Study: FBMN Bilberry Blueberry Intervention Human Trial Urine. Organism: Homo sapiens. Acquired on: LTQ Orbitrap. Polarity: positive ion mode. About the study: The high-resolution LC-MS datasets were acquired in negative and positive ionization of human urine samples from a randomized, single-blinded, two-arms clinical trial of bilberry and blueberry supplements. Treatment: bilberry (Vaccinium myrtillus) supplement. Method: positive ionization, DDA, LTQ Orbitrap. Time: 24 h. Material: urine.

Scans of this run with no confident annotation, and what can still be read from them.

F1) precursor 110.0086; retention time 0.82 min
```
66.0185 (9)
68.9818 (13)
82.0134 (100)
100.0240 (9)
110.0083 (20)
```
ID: Reads as magnesium adduct ion (MgC3H4NO2+).

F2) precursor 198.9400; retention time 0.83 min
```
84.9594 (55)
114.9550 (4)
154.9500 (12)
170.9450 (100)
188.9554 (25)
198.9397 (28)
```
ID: Likely inorganic or metal-containing ion.

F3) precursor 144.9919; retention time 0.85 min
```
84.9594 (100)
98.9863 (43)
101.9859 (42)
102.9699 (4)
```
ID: Likely inorganic or metal-containing ion.

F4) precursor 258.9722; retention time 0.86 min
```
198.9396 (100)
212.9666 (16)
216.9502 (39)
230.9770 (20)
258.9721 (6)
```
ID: Likely inorganic or metal-containing ion.

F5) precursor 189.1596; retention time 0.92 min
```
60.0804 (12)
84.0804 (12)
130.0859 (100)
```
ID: [M]+ of C9H21N2O2, probably Nepsilon,nepsilon,nepsilon-trimethyllysine, C[N+](C)(C)CCCCC(N)C(=O)[O-].
Assigned peaks: 130.0859: C6H12NO2+ (loss of C3H9N); 84.0804: C5H10N+; 60.0804: C3H10N+ protonated trimethylamine
Structure candidates for C9H20N2O2 [M]+, most likely first: Nepsilon,nepsilon,nepsilon-trimethyllysine, C[N+](C)(C)CCCCC(N)C(=O)[O-]: 0.71; none of these: 0.29

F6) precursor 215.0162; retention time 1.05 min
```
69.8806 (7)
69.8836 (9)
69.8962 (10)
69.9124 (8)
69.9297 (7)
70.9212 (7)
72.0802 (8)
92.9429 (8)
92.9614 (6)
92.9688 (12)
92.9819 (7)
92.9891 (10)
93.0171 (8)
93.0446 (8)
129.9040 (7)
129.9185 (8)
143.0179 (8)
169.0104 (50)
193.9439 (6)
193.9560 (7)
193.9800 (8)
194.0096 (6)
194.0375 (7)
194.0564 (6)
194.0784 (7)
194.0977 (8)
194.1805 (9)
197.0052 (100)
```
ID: Tentatively Citric acid, O=C(O)CC(O)(CC(=O)O)C(=O)O (C6H8O7, [M+Na]+).
Assigned peaks: 197.0052: C6H6NaO6+ (loss of H2O); 169.0104: C5H6NaO5+ (loss of CH2O2); 143.0179: C2H7O7+ (loss of C4HNa); 93.0171: C2H5O4+; 92.9819: CHO5+
Structure candidates for C6H8O7 [M+Na]+, most likely first: Citric acid, O=C(O)CC(O)(CC(=O)O)C(=O)O: 0.56; none of these: 0.44

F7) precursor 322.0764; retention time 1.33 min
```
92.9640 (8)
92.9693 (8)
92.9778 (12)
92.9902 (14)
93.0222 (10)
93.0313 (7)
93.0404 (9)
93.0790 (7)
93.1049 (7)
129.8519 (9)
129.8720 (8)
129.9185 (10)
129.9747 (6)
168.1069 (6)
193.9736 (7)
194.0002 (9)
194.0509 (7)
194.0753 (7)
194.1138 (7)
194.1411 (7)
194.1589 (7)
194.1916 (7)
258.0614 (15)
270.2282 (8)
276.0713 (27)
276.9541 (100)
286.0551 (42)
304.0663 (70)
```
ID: Tentative composition C11H16NO10+.

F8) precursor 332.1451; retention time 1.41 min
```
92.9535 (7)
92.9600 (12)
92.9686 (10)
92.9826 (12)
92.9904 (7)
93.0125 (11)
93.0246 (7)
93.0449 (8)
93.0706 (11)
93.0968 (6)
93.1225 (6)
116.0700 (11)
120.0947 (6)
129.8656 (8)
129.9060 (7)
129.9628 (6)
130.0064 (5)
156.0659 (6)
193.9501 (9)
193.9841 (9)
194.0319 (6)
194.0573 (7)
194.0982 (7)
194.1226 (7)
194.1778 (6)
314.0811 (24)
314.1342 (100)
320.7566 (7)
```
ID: Tentative composition C19H20F2NO2+.
Assigned peaks: 314.1342: C19H18F2NO+ (loss of H2O); 194.0982: C8H14F2NO2+; 116.0700: C5H10NO2+
Structure candidates for C19H19F2NO2 [M+H]+, most likely first: Flazalone, CN1CCC(O)(c2ccc(F)cc2)C(C(=O)c2ccc(F)cc2)C1: 0.24; none of these: 0.76

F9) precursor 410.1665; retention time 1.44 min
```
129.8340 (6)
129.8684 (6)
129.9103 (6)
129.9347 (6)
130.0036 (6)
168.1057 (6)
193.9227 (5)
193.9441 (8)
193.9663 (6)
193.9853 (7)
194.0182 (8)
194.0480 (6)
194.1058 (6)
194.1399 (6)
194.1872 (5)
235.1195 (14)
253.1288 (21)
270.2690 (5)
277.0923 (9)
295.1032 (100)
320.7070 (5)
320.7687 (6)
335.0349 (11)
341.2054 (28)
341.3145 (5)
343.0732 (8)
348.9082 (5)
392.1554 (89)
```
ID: Tentatively Queuosine, N=c1nc(O)c2c(CNC3C=CC(O)C3O)cn(C3OC(CO)C(O)C3O)c2[nH]1 (C17H23N5O7, [M+H]+).
Assigned peaks: 392.1554: C17H22N5O6+ (loss of H2O); 295.1032: C12H15N4O5+; 277.0923: C12H13N4O4+; 253.1288: C11H17N4O3+; 235.1195: C13H17NO3+•; 194.1399: C9H16N5+; 194.0182: C7H4N3O4+
Structure candidates for C17H23N5O7 [M+H]+, most likely first: Queuosine, N=c1nc(O)c2c(CNC3C=CC(O)C3O)cn(C3OC(CO)C(O)C3O)c2[nH]1: 0.51; NC1=NC(=O)C2C(CNC3C=CC(O)C3O)=CN(C3OC(CO)C(O)C3O)C2=N1: 0.06; none of these: 0.43

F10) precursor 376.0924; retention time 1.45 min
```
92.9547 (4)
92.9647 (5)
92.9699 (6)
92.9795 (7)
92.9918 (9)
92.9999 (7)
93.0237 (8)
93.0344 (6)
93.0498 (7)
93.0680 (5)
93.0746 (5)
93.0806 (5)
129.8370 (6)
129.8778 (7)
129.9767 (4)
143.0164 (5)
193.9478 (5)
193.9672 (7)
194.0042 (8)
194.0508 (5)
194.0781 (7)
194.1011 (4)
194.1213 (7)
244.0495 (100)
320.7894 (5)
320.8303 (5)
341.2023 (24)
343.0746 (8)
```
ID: Precursor loses C5H8O4 to 244.0495. Formula candidates: C18H16F2N3O2S+ 0.13. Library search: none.

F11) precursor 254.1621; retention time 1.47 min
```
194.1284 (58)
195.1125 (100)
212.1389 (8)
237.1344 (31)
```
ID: Tentatively Verpacamide A, NC(N)=NCCCC1NC(=O)C2CCCN2C1=O or a related isomer (C11H19N5O2, [M+H]+). Likely class: Carboxylic acids and derivatives.
Assigned peaks: 237.1344: C11H17N4O2+ (loss of NH3); 212.1389: C10H18N3O2+ (loss of CH2N2); 195.1125: C10H15N2O2+ (loss of CH5N3); 194.1284: C10H16N3O+ (loss of CH4N2O)
Structure candidates for C11H19N5O2 [M+H]+, most likely first: Verpacamide A, NC(N)=NCCCC1NC(=O)C2CCCN2C1=O: 0.58; none of these: 0.42

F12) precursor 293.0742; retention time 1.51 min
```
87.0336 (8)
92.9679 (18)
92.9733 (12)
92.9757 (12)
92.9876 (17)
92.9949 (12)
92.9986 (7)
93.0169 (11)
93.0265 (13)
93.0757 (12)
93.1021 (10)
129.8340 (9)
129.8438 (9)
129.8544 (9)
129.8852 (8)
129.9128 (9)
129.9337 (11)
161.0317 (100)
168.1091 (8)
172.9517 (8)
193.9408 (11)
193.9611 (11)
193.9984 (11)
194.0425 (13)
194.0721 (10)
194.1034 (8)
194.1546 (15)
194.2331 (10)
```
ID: Tentative composition C11H14N2NaO6+. Another ion of the same compound would help confirm this.

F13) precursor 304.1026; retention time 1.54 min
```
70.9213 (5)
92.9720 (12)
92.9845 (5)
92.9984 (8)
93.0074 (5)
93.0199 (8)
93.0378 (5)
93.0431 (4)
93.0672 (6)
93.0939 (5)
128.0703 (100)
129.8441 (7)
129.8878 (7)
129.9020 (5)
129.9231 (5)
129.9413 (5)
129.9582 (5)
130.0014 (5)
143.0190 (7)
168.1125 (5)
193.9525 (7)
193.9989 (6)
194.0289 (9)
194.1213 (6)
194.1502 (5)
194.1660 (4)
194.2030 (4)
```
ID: Tentative composition C12H18NO8+.
Assigned peaks: 194.0289: C5H8NO7+; 143.0190: C2H7O7+; 128.0703: C6H10NO2+

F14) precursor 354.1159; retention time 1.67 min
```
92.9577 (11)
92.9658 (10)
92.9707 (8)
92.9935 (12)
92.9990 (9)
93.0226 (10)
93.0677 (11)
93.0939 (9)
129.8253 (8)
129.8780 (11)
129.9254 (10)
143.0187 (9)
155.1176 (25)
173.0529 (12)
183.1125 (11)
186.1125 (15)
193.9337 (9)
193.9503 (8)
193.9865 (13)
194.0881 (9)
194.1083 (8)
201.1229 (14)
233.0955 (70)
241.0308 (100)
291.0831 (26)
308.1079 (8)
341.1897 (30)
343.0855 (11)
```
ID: No formula scored well. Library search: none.

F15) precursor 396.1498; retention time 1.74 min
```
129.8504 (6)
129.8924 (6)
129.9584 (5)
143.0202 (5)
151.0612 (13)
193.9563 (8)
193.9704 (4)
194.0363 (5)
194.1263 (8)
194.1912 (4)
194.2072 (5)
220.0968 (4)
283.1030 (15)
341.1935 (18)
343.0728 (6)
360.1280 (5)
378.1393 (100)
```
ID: Precursor loses H2O to 378.1393. No formula scored well. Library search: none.

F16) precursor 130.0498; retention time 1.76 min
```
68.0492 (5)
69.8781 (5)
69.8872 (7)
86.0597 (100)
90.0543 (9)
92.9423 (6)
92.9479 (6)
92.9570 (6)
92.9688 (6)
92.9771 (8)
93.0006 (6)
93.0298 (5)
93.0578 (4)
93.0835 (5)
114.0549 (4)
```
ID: C5H8NO3+; most likely C5H7NO3 as [M+H]+. No structure assigned.
Assigned peaks: 86.0597: C4H8NO+ (loss of CO2); 68.0492: C4H6N+ (loss of CH2O3)
Structure candidates for C5H7NO3 [M+H]+, most likely first: dimethadione, CC1(C)OC(=O)N=C1O: 0.46; 1-Pyrroline-4-hydroxy-2-carboxylate, O=C(O)C1=NCC(O)C1: 0.06; none of these: 0.48

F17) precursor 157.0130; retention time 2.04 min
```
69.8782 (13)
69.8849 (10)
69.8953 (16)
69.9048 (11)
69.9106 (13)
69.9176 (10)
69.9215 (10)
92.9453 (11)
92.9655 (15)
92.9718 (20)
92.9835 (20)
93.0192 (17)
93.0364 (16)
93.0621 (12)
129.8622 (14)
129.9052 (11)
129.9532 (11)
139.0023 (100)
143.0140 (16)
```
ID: C6H5O5+; most likely C6H4O5 as [M+H]+. No structure assigned. Much of the strong signal is not assigned to this ion.

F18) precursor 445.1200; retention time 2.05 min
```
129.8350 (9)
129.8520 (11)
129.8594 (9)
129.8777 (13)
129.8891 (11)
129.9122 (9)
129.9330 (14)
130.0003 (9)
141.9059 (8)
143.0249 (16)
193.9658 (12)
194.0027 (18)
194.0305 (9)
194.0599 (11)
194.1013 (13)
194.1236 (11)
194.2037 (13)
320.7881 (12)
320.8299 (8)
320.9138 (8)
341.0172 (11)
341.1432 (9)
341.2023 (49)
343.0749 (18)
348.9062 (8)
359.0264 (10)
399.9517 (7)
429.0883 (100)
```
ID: Likely siloxane background ion. This scan alone may not settle the call.

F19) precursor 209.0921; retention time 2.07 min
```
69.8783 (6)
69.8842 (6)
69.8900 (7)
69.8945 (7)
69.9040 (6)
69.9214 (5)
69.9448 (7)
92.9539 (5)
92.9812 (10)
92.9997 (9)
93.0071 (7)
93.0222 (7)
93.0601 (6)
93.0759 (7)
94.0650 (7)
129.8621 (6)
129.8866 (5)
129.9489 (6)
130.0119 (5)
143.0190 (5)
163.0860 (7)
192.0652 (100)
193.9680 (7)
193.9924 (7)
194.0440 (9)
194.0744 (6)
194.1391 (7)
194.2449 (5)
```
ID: C10H13N2O3+; most likely C10H12N2O3 as [M+H]+. No structure assigned.
Assigned peaks: 192.0652: C10H10NO3+ (loss of NH3); 163.0860: C9H11N2O+ (loss of CH2O2); 94.0650: C6H8N+; 93.0071: C4HN2O+
